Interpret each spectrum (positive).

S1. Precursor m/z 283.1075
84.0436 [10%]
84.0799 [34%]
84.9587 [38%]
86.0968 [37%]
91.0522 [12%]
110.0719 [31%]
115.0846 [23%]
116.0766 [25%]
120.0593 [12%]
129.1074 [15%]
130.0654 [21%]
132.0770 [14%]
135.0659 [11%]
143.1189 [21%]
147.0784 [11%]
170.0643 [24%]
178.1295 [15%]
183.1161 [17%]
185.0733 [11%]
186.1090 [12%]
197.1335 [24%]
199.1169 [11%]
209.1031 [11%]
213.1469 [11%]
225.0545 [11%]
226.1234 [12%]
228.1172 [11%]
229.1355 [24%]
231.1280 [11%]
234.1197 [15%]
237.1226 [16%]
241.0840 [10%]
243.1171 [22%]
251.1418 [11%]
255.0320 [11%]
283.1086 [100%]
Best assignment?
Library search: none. Formula: undetermined. Low-mass fragments fit 143.1189 C7H15N2O+, 130.0654 C9H8N+, 115.0846 C5H11N2O+, 86.0968 C5H12N+, 84.0799 C5H10N+. Often a marker: 130.0654 (indole methylene), 86.0968 (leucine or isoleucine immonium), 84.0799 (lysine or pipecolate immonium); isomers are possible. It comes off at 1.6 min.

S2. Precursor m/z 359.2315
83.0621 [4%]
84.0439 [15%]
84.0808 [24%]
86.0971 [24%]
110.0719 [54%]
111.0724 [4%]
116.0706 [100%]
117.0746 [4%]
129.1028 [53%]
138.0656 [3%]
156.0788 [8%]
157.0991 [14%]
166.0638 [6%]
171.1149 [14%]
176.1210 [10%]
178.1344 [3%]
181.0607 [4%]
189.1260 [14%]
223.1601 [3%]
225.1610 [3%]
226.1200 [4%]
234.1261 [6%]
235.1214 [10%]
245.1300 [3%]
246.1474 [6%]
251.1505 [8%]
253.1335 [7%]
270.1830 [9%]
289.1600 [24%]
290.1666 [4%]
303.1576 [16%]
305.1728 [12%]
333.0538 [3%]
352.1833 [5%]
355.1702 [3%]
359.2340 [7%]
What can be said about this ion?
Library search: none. Tentative formulas, best first: C21H31N2O3+ (82% of fragment height). Low-mass fragments fit 116.0706 C5H10NO2+, 86.0971 C5H12N+, 84.0808 C5H10N+. Often a marker: 86.0971 (leucine or isoleucine immonium), 84.0808 (lysine or pipecolate immonium); isomers are possible. It comes off at 1.6 min.

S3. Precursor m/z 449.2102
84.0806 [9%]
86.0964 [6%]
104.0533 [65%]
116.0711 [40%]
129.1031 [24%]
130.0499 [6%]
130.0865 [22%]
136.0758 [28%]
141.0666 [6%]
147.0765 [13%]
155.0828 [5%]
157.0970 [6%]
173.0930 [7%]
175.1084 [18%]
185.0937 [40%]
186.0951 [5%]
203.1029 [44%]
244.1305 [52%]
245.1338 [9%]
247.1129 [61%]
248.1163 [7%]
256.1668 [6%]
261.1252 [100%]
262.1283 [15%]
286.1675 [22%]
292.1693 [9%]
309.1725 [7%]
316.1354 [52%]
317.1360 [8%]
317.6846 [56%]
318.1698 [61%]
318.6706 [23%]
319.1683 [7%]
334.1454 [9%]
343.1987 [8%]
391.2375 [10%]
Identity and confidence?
Best ion formula, uncertain: C18H33N4O7S+. A better scan would help confirm this. Confidence 0.69. It comes off at 1.5 min.
Possible structures for C18H32N4O7S [M+H]+ (probability): CSCCC(NC(=O)C(NC(=O)C(N)C(C)O)C(C)O)C(=O)N1CCCC1C(=O)O (0.24); none of these (0.76)
Assigned peaks: m/z 84.0806 C5H10N+; m/z 86.0964 C5H12N+; m/z 104.0533 C4H10NS+; m/z 116.0711 C5H10NO2+; m/z 129.1031 C6H13N2O+; m/z 130.0499 C5H8NO3+; m/z 130.0865 C6H12NO2+; m/z 136.0758 C8H10NO+; m/z 141.0666 C6H9N2O2+; m/z 147.0765 C5H11N2O3+; m/z 155.0828 C7H11N2O2+; m/z 157.0970 C7H13N2O2+; m/z 173.0930 C7H13N2O3+; m/z 175.1084 C7H15N2O3+; m/z 203.1029 C8H15N2O4+; m/z 261.1252 C11H21N2O3S+ (loss of C7H12N2O4); m/z 318.1698 C15H28NO4S+ (loss of C3H5N3O3); m/z 319.1683 C14H27N2O4S+ (loss of C4H6N2O3)

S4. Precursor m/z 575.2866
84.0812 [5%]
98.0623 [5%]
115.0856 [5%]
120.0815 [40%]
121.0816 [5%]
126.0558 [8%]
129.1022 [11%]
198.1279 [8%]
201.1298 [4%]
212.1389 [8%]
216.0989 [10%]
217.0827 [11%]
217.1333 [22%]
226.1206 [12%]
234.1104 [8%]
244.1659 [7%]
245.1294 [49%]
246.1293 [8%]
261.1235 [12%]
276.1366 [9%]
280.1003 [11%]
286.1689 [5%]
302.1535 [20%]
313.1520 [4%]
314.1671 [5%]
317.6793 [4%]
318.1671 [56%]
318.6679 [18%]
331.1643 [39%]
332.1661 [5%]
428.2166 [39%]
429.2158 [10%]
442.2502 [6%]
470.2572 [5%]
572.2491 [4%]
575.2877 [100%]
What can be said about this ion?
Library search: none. Formula: undetermined. Low-mass fragments fit 115.0856 C5H11N2O+, 84.0812 C5H10N+. It comes off at 1.6 min.

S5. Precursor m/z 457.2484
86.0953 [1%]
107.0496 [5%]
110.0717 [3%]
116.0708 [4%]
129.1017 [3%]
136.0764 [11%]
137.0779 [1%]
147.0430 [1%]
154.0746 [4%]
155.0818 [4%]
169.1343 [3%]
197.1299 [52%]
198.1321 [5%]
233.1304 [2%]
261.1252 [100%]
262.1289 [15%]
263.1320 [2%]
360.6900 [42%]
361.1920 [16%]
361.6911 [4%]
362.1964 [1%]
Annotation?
Tentatively Mabetailiamide, CC(C)C1NC(=O)C2CCCN2C(=O)C(Cc2ccc(O)cc2)NC(=O)C2CCCN2C1=O or a related isomer (C24H32N4O5, [M+H]+). Likely class: Carboxylic acids and derivatives. Confidence 0.55. It comes off at 1.6 min.
Possible structures for C24H32N4O5 [M+H]+ (probability): Mabetailiamide, CC(C)C1NC(=O)C2CCCN2C(=O)C(Cc2ccc(O)cc2)NC(=O)C2CCCN2C1=O (0.55); none of these (0.45)
Assigned peaks: m/z 107.0496 C7H7O+; m/z 136.0764 C8H10NO+; m/z 155.0818 C7H11N2O2+; m/z 197.1299 C10H17N2O2+; m/z 361.1920 C23H25N2O2+ (loss of CH8N2O3)

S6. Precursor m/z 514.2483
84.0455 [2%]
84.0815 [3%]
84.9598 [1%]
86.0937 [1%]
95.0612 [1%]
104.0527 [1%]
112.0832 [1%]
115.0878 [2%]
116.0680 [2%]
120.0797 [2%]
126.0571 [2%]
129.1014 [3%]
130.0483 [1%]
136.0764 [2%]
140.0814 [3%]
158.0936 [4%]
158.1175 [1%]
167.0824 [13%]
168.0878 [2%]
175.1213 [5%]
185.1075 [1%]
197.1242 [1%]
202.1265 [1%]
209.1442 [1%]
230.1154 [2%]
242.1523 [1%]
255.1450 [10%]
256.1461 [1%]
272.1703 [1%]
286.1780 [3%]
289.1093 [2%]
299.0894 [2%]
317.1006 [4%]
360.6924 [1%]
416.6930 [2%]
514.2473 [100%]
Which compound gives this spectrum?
Ion C21H36N7O6S+, likely [M+H]+ of C21H35N7O6S; structure open. A better scan would help confirm this. Confidence 0.77. It comes off at 1.6 min.
Assigned peaks: m/z 84.0455 C4H6NO+; m/z 84.0815 C5H10N+; m/z 95.0612 C5H7N2+; m/z 104.0527 C4H10NS+; m/z 115.0878 C5H11N2O+; m/z 120.0797 C8H10N+; m/z 129.1014 C6H13N2O+; m/z 136.0764 C8H10NO+; m/z 140.0814 C6H10N3O+; m/z 158.1175 C8H16NO2+; m/z 167.0824 C8H11N2O2+; m/z 175.1213 C11H15N2+; m/z 185.1075 C12H13N2+; m/z 197.1242 C5H17N4O4+; m/z 202.1265 C10H20NOS+; m/z 209.1442 C7H21N4OS+; m/z 242.1523 C16H20NO+; m/z 255.1450 C11H19N4O3+; m/z 272.1703 C11H22N5O3+; m/z 299.0894 C10H15N6O3S+; m/z 514.2473 C21H36N7O6S+ precursor

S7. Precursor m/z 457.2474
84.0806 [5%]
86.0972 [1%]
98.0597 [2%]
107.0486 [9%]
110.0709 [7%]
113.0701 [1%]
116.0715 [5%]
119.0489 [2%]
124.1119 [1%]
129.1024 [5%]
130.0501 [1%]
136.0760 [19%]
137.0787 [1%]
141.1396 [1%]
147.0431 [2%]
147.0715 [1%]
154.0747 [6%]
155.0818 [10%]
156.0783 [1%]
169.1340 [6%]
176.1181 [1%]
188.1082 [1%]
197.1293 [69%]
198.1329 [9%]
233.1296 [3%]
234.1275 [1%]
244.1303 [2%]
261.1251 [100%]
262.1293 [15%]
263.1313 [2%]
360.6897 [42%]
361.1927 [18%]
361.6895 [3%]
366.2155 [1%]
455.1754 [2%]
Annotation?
Tentatively Mabetailiamide, CC(C)C1NC(=O)C2CCCN2C(=O)C(Cc2ccc(O)cc2)NC(=O)C2CCCN2C1=O or a related isomer (C24H32N4O5, [M+H]+). Confidence 0.55. It comes off at 1.5 min.
Possible structures for C24H32N4O5 [M+H]+ (probability): Mabetailiamide, CC(C)C1NC(=O)C2CCCN2C(=O)C(Cc2ccc(O)cc2)NC(=O)C2CCCN2C1=O (0.55); none of these (0.45)
Assigned peaks: m/z 84.0806 C5H10N+; m/z 107.0486 C7H7O+; m/z 110.0709 C5H8N3+; m/z 116.0715 C5H10NO2+; m/z 129.1024 C6H13N2O+; m/z 136.0760 C8H10NO+; m/z 155.0818 C7H11N2O2+; m/z 169.1340 C9H17N2O+; m/z 197.1293 C10H17N2O2+; m/z 361.1927 C23H25N2O2+ (loss of CH8N2O3)

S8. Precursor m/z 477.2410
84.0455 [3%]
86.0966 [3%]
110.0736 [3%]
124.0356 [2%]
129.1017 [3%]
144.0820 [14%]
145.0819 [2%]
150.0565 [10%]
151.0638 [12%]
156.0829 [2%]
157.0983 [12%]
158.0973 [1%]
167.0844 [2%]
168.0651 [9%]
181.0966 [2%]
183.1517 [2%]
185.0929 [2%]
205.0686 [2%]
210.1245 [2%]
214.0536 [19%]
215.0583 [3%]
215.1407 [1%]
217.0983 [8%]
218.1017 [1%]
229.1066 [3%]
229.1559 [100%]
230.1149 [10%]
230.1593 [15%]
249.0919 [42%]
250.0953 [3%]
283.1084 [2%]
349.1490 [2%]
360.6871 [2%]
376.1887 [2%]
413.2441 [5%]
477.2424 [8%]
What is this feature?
Ion C20H37N4O7S+, likely [M+H]+ of C20H36N4O7S; structure open. Likely class: Polypeptides. Confidence 0.89. It comes off at 1.5 min.
Possible structures for C20H36N4O7S [M+H]+ (probability): CCC(C)C(NC(=O)C1CCCN1C(=O)C(CCS(C)=O)NC(=O)C(N)C(C)O)C(=O)O (in silico) (0.08); CC(C)CC(NC(=O)C1CCCN1C(=O)C(CCS(C)=O)NC(=O)C(N)C(C)O)C(=O)O (in silico) (0.03); none of these (0.89)
Assigned peaks: m/z 144.0820 C10H10N+; m/z 157.0983 C7H13N2O2+; m/z 168.0651 C8H10NO3+; m/z 214.0536 C9H12NO3S+

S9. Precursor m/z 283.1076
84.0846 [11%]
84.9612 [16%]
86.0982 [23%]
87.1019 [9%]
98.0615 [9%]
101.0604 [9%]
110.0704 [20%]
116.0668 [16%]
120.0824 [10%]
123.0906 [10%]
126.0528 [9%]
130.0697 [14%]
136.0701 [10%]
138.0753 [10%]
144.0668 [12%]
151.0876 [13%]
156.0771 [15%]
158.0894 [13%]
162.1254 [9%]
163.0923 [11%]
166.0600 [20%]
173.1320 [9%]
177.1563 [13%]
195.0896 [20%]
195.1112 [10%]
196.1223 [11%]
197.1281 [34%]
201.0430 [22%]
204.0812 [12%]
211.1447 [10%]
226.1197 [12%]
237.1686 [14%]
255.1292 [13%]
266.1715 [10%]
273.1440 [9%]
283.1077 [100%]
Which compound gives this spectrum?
Best ion formula, uncertain: C14H16N2NaO3+. Another ion of the same compound would help confirm this. It comes off at 1.6 min.

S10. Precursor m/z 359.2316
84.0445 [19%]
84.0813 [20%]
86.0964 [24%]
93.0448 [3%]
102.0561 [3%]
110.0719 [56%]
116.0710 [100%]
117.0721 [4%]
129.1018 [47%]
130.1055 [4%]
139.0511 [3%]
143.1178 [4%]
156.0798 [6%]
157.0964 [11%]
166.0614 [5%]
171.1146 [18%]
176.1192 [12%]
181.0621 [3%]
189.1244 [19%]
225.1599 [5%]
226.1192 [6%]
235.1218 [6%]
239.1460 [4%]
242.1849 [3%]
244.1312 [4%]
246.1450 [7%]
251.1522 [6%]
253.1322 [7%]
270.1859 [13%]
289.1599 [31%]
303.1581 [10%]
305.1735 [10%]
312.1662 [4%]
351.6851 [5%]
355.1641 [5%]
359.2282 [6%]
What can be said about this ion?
Best ion formula, uncertain: C16H31N4O5+. This spectrum alone may not be enough to confirm it. Confidence 0.62. It comes off at 1.5 min.
Assigned peaks: m/z 84.0445 C4H6NO+; m/z 84.0813 C5H10N+; m/z 86.0964 C5H12N+; m/z 110.0719 C5H8N3+; m/z 116.0710 C5H10NO2+; m/z 129.1018 C6H13N2O+; m/z 156.0798 C11H10N+; m/z 157.0964 C7H13N2O2+; m/z 166.0614 C7H8N3O2+ (loss of C9H23NO3); m/z 189.1244 C8H17N2O3+ (loss of C8H14N2O2); m/z 225.1599 C12H21N2O2+ (loss of C4H10N2O3); m/z 226.1192 C10H16N3O3+ (loss of C6H15NO2); m/z 246.1450 C10H20N3O4+ (loss of C6H11NO); m/z 359.2282 C16H31N4O5+ precursor

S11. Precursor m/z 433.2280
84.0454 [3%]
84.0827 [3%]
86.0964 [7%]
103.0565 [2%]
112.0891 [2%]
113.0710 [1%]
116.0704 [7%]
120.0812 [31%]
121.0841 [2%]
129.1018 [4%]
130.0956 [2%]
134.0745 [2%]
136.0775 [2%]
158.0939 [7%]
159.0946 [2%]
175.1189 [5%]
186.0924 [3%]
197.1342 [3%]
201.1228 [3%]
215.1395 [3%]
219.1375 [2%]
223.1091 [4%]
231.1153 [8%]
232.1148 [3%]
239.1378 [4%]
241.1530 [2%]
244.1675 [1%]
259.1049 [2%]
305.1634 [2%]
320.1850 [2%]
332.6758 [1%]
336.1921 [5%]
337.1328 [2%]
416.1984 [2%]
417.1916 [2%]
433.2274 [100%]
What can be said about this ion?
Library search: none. Tentative formulas, best first: C22H33N4O3S+ (96% of fragment height); C18H33N4O8+ (89% of fragment height). Low-mass fragments fit 130.0956 C5H12N3O+, 120.0812 C8H10N+, 116.0704 C5H10NO2+, 86.0964 C5H12N+, 84.0454 C4H6NO+. Often a marker: 120.0812 (phenylalanine immonium), 86.0964 (leucine or isoleucine immonium); isomers are possible. It comes off at 1.7 min.

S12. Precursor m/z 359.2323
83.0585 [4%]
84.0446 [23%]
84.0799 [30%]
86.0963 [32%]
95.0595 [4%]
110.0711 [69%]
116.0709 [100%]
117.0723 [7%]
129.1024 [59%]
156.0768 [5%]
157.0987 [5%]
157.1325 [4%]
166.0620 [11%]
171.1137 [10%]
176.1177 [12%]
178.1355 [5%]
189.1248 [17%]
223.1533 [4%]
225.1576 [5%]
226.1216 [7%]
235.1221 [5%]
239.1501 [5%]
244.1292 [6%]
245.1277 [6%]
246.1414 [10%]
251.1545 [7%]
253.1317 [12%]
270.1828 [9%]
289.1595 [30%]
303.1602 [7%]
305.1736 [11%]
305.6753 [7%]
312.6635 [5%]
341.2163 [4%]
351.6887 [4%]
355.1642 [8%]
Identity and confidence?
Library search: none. Tentative formulas, best first: C21H31N2O3+ (78% of fragment height). Low-mass fragments fit 116.0709 C5H10NO2+, 86.0963 C5H12N+, 84.0799 C5H10N+, 84.0446 C4H6NO+. Often a marker: 86.0963 (leucine or isoleucine immonium), 84.0799 (lysine or pipecolate immonium), 84.0446 (glutamate or glutamine fragment); isomers are possible. It comes off at 1.6 min.

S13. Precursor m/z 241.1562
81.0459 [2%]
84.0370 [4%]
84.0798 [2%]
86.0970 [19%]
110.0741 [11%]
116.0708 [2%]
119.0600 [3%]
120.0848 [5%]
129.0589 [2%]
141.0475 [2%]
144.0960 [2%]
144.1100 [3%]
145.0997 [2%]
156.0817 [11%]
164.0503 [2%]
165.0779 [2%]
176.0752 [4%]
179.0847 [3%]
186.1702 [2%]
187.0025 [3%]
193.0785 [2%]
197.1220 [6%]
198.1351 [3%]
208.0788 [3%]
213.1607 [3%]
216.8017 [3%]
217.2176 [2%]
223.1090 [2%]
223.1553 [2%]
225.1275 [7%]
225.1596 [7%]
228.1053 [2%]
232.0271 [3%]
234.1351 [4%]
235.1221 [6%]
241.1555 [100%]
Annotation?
Best ion formula, uncertain: C12H21N2O3+. A better scan would help confirm this. It comes off at 1.5 min.

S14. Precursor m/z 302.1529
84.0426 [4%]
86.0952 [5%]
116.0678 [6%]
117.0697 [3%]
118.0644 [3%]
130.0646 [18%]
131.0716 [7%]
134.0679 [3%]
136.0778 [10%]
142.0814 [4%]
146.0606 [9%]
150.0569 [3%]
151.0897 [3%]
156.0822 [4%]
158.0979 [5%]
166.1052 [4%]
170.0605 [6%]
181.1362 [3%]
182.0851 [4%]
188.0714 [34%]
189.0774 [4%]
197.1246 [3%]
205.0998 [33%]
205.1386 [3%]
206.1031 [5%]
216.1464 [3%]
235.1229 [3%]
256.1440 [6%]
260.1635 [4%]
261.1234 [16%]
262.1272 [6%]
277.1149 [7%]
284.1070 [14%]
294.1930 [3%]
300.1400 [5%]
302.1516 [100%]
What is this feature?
Composition C16H20N3O3+; not identified further. It comes off at 1.6 min.

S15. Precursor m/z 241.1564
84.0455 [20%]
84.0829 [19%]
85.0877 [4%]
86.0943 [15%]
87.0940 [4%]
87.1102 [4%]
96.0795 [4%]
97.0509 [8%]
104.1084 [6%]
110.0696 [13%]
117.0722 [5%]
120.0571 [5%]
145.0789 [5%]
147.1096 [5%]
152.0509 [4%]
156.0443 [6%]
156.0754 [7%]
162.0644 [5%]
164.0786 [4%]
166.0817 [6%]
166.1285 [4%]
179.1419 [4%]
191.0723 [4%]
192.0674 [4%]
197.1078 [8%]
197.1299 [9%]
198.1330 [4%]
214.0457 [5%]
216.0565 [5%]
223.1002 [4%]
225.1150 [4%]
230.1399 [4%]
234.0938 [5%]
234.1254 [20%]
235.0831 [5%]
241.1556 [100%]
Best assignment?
Best ion formula, uncertain: C12H21N2O3+. A better scan would help confirm this. It comes off at 1.5 min.

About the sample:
Organism listed for the study: Escherichia coli
Acquired on: maXis 4G
Extract: solid-phase extraction, methanol eluate
Medium: tryptic soy broth
Material: culture supernatant
Dataset: AMG Bloom Attack
Keywords: bacteria, cultures, bloom
